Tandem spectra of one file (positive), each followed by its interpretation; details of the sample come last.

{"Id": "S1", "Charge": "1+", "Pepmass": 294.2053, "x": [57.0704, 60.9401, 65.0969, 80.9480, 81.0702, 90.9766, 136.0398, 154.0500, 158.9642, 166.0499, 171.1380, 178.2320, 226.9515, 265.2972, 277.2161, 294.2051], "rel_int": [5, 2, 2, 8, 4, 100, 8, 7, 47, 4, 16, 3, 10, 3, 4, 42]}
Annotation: Best ion formula, uncertain: C15H29NNaO3+. Another ion of the same compound would help confirm this. Some main peaks are unassigned, so the spectrum may be mixed. Eluted at 262 s.

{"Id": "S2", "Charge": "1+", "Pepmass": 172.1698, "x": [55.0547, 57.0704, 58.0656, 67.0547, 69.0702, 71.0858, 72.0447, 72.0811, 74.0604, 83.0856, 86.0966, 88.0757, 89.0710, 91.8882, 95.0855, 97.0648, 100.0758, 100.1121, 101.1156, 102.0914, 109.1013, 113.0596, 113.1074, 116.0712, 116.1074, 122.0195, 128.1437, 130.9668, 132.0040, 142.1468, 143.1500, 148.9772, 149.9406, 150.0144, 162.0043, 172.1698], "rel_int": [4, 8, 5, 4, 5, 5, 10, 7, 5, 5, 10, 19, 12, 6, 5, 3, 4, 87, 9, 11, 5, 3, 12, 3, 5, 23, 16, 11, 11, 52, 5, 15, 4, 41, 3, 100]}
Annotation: C10H22NO+; most likely C10H21NO as [M+H]+. No structure assigned. Eluted at 267 s.

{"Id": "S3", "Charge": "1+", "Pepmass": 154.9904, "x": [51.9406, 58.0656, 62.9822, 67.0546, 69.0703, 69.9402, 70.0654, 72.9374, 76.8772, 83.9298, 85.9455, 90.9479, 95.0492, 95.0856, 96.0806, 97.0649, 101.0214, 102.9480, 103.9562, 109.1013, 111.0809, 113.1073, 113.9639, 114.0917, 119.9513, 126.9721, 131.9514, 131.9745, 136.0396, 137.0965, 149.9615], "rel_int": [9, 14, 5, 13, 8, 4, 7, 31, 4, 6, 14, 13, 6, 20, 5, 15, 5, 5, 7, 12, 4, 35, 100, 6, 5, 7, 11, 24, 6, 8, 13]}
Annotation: Reads as iron adduct ion (FeC4H7N2O+). Eluted at 270 s.

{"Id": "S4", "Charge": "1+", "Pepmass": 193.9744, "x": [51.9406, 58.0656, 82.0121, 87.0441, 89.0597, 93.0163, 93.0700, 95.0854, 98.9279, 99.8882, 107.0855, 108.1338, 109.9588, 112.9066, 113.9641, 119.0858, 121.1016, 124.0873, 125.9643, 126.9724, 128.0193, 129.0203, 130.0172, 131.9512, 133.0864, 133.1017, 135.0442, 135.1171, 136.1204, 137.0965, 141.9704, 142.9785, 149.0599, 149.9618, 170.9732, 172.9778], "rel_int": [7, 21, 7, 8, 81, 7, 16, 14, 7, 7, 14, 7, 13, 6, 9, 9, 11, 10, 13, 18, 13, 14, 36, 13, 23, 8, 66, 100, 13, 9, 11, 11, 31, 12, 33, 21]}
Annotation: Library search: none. Formula: undetermined. Eluted at 264 s.

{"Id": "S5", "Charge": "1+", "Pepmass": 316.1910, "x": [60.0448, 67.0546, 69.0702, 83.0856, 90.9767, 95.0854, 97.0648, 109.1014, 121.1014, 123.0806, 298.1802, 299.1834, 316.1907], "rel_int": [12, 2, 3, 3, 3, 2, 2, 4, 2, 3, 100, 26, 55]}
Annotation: [M+H]+ of C19H25NO3; a weak lead is Mitiglinide, O=C(O)C(CC(=O)N1CC2CCCCC2C1)Cc1ccccc1 or something close to it. Eluted at 272 s.
Ranked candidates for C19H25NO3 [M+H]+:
- Mitiglinide, O=C(O)C(CC(=O)N1CC2CCCCC2C1)Cc1ccccc1: 0.45
- COc1ccc2c3c1OC1C(C)CCC4(O)C(C2)N(C)CCC314: 0.03
- something else: 0.52
Peaks:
- 60.0448 C2H6NO+
- 298.1802 C19H24NO2+
- 316.1907 precursor

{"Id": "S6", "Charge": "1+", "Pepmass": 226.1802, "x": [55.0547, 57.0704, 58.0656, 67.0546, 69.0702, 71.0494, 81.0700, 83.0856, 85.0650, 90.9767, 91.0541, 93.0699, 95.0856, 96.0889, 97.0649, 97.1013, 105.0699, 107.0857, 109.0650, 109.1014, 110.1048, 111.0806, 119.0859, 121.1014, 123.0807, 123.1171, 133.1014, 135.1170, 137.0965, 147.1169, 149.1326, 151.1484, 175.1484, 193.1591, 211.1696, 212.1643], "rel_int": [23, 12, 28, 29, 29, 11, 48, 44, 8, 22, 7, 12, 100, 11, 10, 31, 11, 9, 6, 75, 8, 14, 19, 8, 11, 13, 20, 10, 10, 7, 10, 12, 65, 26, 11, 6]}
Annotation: Best ion formula, uncertain: C13H24NO2+. Eluted at 268 s.
Peaks:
- 55.0547 C4H7+
- 57.0704 C4H9+
- 58.0656 C3H8N+
- 67.0546 C5H7+
- 69.0702 C5H9+
- 71.0494 C4H7O+
- 81.0700 C6H9+
- 83.0856 C6H11+
- 85.0650 C5H9O+
- 91.0541 C7H7+
- 93.0699 C7H9+
- 95.0856 C7H11+
- 97.0649 C6H9O+
- 97.1013 C7H13+
- 105.0699 C8H9+
- 107.0857 C8H11+
- 109.0650 C7H9O+
- 109.1014 C8H13+
- 111.0806 C7H11O+
- 119.0859 C9H11+
- 121.1014 C9H13+
- 123.0807 C8H11O+
- 123.1171 C9H15+
- 133.1014 C10H13+
- 135.1170 C10H15+
- 137.0965 C9H13O+
- 147.1169 C11H15+
- 149.1326 C11H17+
- 151.1484 C11H19+
- 212.1643 C12H22NO2+

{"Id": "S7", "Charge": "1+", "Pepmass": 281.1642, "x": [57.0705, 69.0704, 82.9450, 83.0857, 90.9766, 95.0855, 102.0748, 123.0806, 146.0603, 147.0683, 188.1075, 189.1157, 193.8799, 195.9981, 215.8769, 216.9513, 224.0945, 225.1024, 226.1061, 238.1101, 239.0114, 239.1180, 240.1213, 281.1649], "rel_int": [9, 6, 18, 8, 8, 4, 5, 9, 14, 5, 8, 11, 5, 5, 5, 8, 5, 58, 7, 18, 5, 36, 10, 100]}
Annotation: Best ion formula, uncertain: C18H21N2O+. Eluted at 268 s.
Peaks:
- 57.0705 C4H9+
- 69.0704 C5H9+
- 83.0857 C6H11+
- 95.0855 C7H11+
- 123.0806 C8H11O+
- 146.0603 C9H8NO+
- 188.1075 C12H14NO+
- 189.1157 C12H15NO+•
- 225.1024 C14H13N2O+
- 238.1101 C15H14N2O+•
- 239.1180 C15H15N2O+
- 281.1649 precursor

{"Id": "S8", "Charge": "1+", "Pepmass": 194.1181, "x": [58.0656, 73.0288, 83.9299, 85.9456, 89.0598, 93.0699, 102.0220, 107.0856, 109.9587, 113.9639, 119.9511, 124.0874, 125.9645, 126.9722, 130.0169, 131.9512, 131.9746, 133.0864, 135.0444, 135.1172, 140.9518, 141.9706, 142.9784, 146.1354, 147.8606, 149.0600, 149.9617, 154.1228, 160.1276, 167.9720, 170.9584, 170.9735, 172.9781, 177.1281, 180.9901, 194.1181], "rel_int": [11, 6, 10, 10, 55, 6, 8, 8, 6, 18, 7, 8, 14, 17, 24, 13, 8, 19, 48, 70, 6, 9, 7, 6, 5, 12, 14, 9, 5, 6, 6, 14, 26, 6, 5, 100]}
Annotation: Best ion formula, uncertain: C11H16NO2+. This spectrum alone may not be enough to confirm it. Eluted at 269 s.

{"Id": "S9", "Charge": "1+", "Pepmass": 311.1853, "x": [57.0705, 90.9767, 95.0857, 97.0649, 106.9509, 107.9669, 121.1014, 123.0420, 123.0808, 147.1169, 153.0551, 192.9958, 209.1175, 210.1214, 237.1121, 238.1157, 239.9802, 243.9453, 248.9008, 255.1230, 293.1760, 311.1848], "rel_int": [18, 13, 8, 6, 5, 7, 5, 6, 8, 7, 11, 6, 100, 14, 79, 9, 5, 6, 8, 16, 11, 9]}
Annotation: C17H27O5+; most likely C17H26O5 as [M+H]+. No structure assigned. Eluted at 271 s.
Peaks:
- 57.0705 C4H9+
- 95.0857 C7H11+
- 97.0649 C6H9O+
- 121.1014 C9H13+
- 123.0808 C8H11O+
- 147.1169 C11H15+
- 153.0551 C8H9O3+
- 209.1175 C12H17O3+
- 237.1121 C13H17O4+
- 255.1230 C13H19O5+
- 293.1760 C17H25O4+
- 311.1848 precursor

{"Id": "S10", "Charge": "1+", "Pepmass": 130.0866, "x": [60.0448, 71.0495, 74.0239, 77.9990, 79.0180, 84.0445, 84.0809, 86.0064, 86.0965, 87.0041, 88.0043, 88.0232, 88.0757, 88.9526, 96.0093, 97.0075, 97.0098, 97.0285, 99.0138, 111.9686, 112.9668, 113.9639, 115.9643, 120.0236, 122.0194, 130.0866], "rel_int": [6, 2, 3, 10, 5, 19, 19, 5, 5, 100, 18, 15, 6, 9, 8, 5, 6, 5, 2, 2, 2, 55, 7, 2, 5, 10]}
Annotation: C6H12NO2+; most likely C6H11NO2 as [M+H]+. No structure assigned. Some main peaks are unassigned, so the spectrum may be mixed. Eluted at 274 s.

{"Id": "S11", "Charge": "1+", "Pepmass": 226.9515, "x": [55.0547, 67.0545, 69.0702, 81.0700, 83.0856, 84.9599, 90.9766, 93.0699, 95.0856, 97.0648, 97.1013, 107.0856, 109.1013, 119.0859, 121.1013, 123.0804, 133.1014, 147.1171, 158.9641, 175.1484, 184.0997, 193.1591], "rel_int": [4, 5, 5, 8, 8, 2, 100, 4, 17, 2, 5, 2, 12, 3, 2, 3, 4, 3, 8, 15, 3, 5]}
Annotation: Reads as salt cluster ion (C3HO4F3Na3+). Eluted at 263 s.

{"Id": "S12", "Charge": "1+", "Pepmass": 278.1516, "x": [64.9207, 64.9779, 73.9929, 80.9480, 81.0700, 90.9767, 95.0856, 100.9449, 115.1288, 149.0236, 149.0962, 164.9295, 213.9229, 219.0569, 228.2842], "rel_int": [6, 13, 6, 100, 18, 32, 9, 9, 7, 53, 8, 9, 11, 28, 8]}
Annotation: Ion formula C14H25KNO2+; adduct and structure open. Another ion of the same compound would help confirm this. Some main peaks are unassigned, so the spectrum may be mixed. Eluted at 266 s.

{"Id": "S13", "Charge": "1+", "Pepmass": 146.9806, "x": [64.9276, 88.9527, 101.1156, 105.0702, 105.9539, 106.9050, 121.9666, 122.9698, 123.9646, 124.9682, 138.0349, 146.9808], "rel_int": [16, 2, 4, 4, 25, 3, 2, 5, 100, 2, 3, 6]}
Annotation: Reads as inorganic or metal-containing ion. Eluted at 273 s.

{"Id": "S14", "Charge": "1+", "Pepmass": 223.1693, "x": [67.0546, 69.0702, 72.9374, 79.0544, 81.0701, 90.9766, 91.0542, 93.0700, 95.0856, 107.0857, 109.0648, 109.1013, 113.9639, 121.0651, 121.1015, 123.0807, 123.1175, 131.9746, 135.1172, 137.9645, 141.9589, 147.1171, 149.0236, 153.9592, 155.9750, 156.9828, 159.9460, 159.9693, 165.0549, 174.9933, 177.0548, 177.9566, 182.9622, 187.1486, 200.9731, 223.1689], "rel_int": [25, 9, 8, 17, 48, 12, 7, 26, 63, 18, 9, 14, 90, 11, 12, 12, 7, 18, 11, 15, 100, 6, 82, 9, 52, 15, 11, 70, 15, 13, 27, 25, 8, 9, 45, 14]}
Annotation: Ion formula C14H23O2+; adduct and structure open. A better scan would help confirm this. Some main peaks are unassigned, so the spectrum may be mixed. Eluted at 263 s.

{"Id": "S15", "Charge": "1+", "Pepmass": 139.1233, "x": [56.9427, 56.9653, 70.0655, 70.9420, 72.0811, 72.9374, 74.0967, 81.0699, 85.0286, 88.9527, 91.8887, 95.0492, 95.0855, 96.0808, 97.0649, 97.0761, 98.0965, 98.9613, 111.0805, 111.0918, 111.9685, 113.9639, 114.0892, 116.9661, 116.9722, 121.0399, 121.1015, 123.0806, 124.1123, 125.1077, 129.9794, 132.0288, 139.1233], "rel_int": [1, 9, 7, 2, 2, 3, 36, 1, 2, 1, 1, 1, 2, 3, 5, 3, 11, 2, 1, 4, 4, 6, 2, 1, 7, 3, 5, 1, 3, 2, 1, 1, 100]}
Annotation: Best ion formula, uncertain: C8H15N2+. This spectrum alone may not be enough to confirm it. Eluted at 266 s.
Peaks:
- 70.0655 C4H8N+
- 72.0811 C4H10N+
- 74.0967 C4H12N+
- 95.0855 C7H11+
- 96.0808 C6H10N+
- 97.0761 C5H9N2+
- 98.0965 C6H12N+
- 111.0918 C6H11N2+
- 125.1077 C7H13N2+
- 139.1233 precursor
